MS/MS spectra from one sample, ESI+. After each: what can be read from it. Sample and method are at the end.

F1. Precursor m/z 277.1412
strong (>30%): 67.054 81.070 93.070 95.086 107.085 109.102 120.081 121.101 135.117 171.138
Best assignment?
Fragments with one fitting formula: 171.138 C10H19O2+, 135.117 C10H15+, 121.101 C9H13+, 120.081 C8H10N+, 109.102 C8H13+, 107.085 C8H11+, 95.086 C7H11+, 93.070 C7H9+, 81.070 C6H9+, 67.054 C5H7+. Possible markers: 120.081 (phenylalanine immonium). Eluted at 1064 s.

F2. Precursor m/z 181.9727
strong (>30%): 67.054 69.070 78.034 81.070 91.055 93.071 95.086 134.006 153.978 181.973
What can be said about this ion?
Tentative composition C7H4NOS2+. Some main peaks are unassigned, so the spectrum may be mixed. Eluted at 993 s.

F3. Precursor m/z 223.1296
strong (>30%): 109.029
medium (5-30%): 69.070 [C5H9+ loss of C6H11NaO3] 81.033 [C5H5O+ loss of C6H15NaO2] 81.070 [C6H9+ loss of C5H11NaO3] 91.054 [C7H7+ loss of C4H13NaO3] 93.070 [C7H9+ loss of C4H11NaO3] 97.029 [C5H5O2+ loss of C6H15NaO] 105.070 [C8H9+ loss of C3H11NaO3] 107.049 [C7H7O+ loss of C4H13NaO2] 131.002
Annotation?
Likely formula C11H20O3 ([M+Na]+, ion C11H20NaO3+). This ion alone may not settle the call. Eluted at 918 s.

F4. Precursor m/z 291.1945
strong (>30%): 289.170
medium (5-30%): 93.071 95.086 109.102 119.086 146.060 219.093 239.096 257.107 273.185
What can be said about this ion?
The ion is C18H27O3+. Some main peaks are unassigned, so the spectrum may be mixed. Eluted at 920 s.

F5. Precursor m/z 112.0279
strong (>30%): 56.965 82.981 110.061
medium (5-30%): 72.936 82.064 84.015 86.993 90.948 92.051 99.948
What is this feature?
Unknown. Eluted at 911 s.

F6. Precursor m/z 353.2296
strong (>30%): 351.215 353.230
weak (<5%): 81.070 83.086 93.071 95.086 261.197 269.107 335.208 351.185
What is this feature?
Tentative composition C18H34NaO5+. Eluted at 978 s.

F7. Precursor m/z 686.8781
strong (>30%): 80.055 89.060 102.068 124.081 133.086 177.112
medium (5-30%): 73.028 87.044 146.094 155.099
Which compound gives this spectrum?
Fragments with one fitting formula: 133.086 C6H13O3+, 89.060 C4H9O2+, 87.044 C4H7O2+, 73.028 C3H5O2+. Possible markers: 133.086 (polyethylene glycol unit), 89.060 (polyethylene glycol unit). Eluted at 900 s.

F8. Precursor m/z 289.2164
strong (>30%): 197.133 211.148 [C16H19+ loss of C3H10O2] 213.164 [C16H21+ loss of C3H8O2] 253.196 [C19H25+ loss of 2 H2O] 271.207 [C19H27O+ loss of H2O]
medium (5-30%): 81.070 [C6H9+] 95.086 [C7H11+ loss of C12H18O2] 145.102 [C11H13+ loss of C8H16O2] 159.117 [C12H15+ loss of C7H14O2] 171.117 [C13H15+ loss of C6H14O2]
Best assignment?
[M+H]+ of C19H28O2; a weak lead is Dehydroepiandrosterone, CC12CCC3C(CC=C4CC(O)CCC43C)C1CCC2=O or something close to it. Likely class: Steroids and steroid derivatives. Eluted at 962 s.
Candidates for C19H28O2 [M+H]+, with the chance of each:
- Dehydroepiandrosterone, CC12CCC3C(CC=C4CC(O)CCC43C)C1CCC2=O: 40%
- CC12CCC3C(CC=C4CCC(O)CC43C)C1CCC2=O: 6%
- other: 54%

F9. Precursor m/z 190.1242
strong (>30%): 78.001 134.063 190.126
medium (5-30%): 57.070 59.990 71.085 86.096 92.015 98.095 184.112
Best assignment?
Fragments with one fitting formula: 86.096 C5H12N+, 57.070 C4H9+. Possible markers: 86.096 (leucine or isoleucine immonium). Eluted at 903 s.

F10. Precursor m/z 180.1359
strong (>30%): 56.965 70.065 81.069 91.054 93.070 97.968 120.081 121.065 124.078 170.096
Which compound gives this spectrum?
The ion is C9H19NNaO+. This ion alone may not settle the call. Some main peaks are unassigned, so the spectrum may be mixed. Eluted at 1051 s.

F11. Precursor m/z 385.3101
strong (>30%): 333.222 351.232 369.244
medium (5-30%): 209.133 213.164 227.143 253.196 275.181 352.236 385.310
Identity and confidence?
The ion is C26H41O2+. This ion alone may not settle the call. Some main peaks are unassigned, so the spectrum may be mixed. Eluted at 973 s.

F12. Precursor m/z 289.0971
strong (>30%): 167.061 [C11H7N2+ loss of C7H6O2] 185.071 [C11H9N2O+ loss of C7H4O]
medium (5-30%): 186.075 195.056 [C12H7N2O+ loss of C6H6O] 213.067 [C12H9N2O2+ loss of C6H4] 247.087 [C16H11N2O+ loss of C2H2O] 265.098 289.098 [C18H13N2O2+ precursor]
weak (<5%): 95.085 168.064
What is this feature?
Likely formula C18H12N2O2 ([M+H]+, ion C18H13N2O2+). Eluted at 1059 s.
Candidates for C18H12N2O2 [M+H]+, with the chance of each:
- Eudistomin y1, O=C(c1ccc(O)cc1)c1nccc2c1[nH]c1ccccc12: 45%
- other: 55%

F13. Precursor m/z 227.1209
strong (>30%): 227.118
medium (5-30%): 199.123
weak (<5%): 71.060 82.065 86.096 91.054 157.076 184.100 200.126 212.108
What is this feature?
Fragments with one fitting formula: 82.065 C5H8N+, 71.060 C3H7N2+. Eluted at 958 s.

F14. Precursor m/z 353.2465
strong (>30%): 209.071 211.148 [C16H19+ loss of C8H14O2] 227.082 253.158 [C18H21O+ loss of C6H12O] 253.195 [C19H25+ loss of C5H8O2] 255.077 351.214 353.248 [C24H33O2+ precursor]
medium (5-30%): 209.133 [C16H17+ loss of C8H16O2] 297.185 [C20H25O2+ loss of C4H8]
Annotation?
Tentative composition C24H33O2+. This ion alone may not settle the call. Eluted at 912 s.

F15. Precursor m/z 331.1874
strong (>30%): 253.195 257.107 297.222 331.188 [C18H28NaO4+ precursor]
medium (5-30%): 81.070 [C6H9+] 85.065 [C5H9O+] 95.086 [C7H11+] 255.211 279.211 329.093
Annotation?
The ion is C18H28NaO4+. This ion alone may not settle the call. Eluted at 923 s.

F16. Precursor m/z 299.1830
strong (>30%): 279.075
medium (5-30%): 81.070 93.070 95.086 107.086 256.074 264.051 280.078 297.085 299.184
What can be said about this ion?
Fragments with one fitting formula: 107.086 C8H11+, 95.086 C7H11+, 93.070 C7H9+, 81.070 C6H9+. Eluted at 1063 s.

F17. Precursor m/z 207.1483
strong (>30%): 165.103 [C9H13N2O+ loss of C3H6] 207.150 [C12H19N2O+ precursor]
medium (5-30%): 70.065 [C4H8N+ loss of C8H11NO] 86.097 [C5H12N+ loss of C7H7NO] 96.081 [C6H10N+ loss of C6H9NO] 98.060 [C5H8NO+ loss of C7H11N] 149.071 [C8H9N2O+ loss of C4H10] 164.095 [C9H12N2O+•] 166.106 190.033
What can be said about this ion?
Tentative composition C12H19N2O+. Eluted at 910 s.
Candidates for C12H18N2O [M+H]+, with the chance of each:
- 6-[(E)-but-2-en-2-yl]-3-(2-methylpropyl)-1H-pyrazin-2-one, CC=C(C)c1cnc(CC(C)C)c(=O)[nH]1: 11%
- other: 89%

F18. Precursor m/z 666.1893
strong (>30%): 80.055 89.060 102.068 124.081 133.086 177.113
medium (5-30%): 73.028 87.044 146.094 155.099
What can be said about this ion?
Fragments with one fitting formula: 133.086 C6H13O3+, 89.060 C4H9O2+, 87.044 C4H7O2+, 73.028 C3H5O2+. Possible markers: 133.086 (polyethylene glycol unit), 89.060 (polyethylene glycol unit). Eluted at 907 s.

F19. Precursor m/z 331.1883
strong (>30%): 81.070 [C6H9+] 95.086 [C7H11+] 99.081 [C6H11O+] 107.086 [C8H11+] 193.123 [C12H17O2+ loss of C6H11NaO2] 211.133 [C12H19O3+ loss of C6H9NaO] 257.107 275.118 293.213 331.189 [C18H28NaO4+ precursor]
What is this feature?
Tentative composition C18H28NaO4+. Eluted at 992 s.

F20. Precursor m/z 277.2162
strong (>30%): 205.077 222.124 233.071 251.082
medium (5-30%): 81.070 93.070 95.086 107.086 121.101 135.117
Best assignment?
The ion is C18H29O2+. Some main peaks are unassigned, so the spectrum may be mixed. Eluted at 996 s.

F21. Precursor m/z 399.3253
strong (>30%): 353.248 354.252 381.316 [C27H41O+ loss of H2O]
medium (5-30%): 199.149 [C15H19+] 213.165 [C16H21+ loss of C11H22O2] 227.180 [C17H23+ loss of C10H20O2] 253.196 [C19H25+ loss of C8H18O2] 255.211 [C19H27+ loss of C8H16O2] 363.305 [C27H39+ loss of 2 H2O] 382.319
Best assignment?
The ion is C27H43O2+. Eluted at 1062 s.

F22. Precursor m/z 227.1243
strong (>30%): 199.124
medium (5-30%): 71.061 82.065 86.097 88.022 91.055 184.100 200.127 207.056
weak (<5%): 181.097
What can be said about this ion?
Not annotated. Eluted at 957 s.

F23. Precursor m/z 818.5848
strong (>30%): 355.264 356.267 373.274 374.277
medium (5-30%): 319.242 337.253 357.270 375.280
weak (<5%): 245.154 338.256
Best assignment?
The ion is C48H81O10+. What was isolated is the M+1 isotope of that ion. Eluted at 1025 s.

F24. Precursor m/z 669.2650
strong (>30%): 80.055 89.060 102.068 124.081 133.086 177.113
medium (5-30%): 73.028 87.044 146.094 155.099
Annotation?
Fragments with one fitting formula: 133.086 C6H13O3+, 89.060 C4H9O2+, 87.044 C4H7O2+, 73.028 C3H5O2+. Possible markers: 133.086 (polyethylene glycol unit), 89.060 (polyethylene glycol unit). Eluted at 907 s.

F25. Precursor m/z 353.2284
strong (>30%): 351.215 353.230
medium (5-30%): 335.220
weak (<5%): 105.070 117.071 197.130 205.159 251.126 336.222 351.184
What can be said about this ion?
Fragments with one fitting formula: 117.071 C9H9+, 105.070 C8H9+. Eluted at 1008 s.

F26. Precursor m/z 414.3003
strong (>30%): 381.316
medium (5-30%): 201.164 [C15H21+] 213.164 [C16H21+] 215.180 [C16H23+ loss of C10H17NO3] 227.180 [C17H23+ loss of C9H17NO3] 253.195 [C19H25+ loss of C7H15NO3] 255.211 [C19H27+ loss of C7H13NO3] 363.305 382.320 399.327
What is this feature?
Tentative composition C26H40NO3+. Possibly formed in the source. Eluted at 1045 s.

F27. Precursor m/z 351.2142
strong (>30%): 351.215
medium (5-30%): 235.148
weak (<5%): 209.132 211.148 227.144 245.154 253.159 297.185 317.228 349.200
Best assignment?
The ion is C18H32NaO5+. This ion alone may not settle the call. Eluted at 955 s.

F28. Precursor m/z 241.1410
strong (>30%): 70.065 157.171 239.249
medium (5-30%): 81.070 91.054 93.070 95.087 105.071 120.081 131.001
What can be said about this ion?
Fragments with one fitting formula: 120.081 C8H10N+, 70.065 C4H8N+. Possible markers: 120.081 (phenylalanine immonium), 70.065 (proline immonium). Eluted at 937 s.

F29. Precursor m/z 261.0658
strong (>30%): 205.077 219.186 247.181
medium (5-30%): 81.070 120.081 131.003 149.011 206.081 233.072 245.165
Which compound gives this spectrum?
The ion is C16H9N2O2+. This ion alone may not settle the call. Some main peaks are unassigned, so the spectrum may be mixed. Eluted at 1006 s.

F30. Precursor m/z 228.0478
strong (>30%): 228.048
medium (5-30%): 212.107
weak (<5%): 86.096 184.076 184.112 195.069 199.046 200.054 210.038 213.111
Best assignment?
Precursor loses H2O to 210.038, CO to 200.054. Eluted at 997 s.

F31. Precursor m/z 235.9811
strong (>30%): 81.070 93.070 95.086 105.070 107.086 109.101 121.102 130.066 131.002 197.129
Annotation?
No annotation. Eluted at 993 s.

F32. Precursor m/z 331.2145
strong (>30%): 238.160 [C17H20N+ loss of C6H7N] 331.217 [C23H27N2+ precursor]
medium (5-30%): 134.097 [C9H12N+ loss of C14H15N] 198.128 [C14H16N+ loss of C9H11N] 239.163 275.155 [C19H19N2+ loss of C4H8]
weak (<5%): 174.128 [C12H16N+ loss of C11H11N] 217.098 223.136 305.140
What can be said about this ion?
Likely formula C23H26N2 ([M+H]+, ion C23H27N2+). Eluted at 903 s.

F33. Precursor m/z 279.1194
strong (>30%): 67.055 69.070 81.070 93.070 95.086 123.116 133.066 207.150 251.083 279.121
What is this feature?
Fragments with one fitting formula: 95.086 C7H11+, 93.070 C7H9+, 81.070 C6H9+, 69.070 C5H9+, 67.055 C5H7+. Eluted at 915 s.

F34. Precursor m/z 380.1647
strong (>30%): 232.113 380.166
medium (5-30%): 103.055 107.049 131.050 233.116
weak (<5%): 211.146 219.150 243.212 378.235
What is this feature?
Fragments with one fitting formula: 107.049 C7H7O+, 103.055 C8H7+. Eluted at 966 s.

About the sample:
Mass spectrometer: maXis
Preparation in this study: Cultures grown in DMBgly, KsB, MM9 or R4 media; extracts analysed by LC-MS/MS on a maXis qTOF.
This injection: run type: medium control; medium: KsB
Data set: Dataset Creation from GNPS Molcular Networking - Pseudomonas, streptomycetes, and Nocardia spp.
Tags: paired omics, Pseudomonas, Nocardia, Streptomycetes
